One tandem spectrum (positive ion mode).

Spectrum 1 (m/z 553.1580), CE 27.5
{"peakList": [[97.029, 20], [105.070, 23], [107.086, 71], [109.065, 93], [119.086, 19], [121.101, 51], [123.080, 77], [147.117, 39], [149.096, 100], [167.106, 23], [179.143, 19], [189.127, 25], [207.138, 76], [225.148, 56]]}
Small ions: 149.096 C10H13O+, 147.117 C11H15+, 123.080 C8H11O+, 121.101 C9H13+, 119.086 C9H11+, 109.065 C7H9O+, 107.086 C8H11+, 105.070 C8H9+, 97.029 C5H5O2+.

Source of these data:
Organism listed for the study: Oenanthe javanica
Mass spectrometer: Q Exactive
Title: Reference metabolome of Oenanthe javanica, several tissues, redundant spectra removed
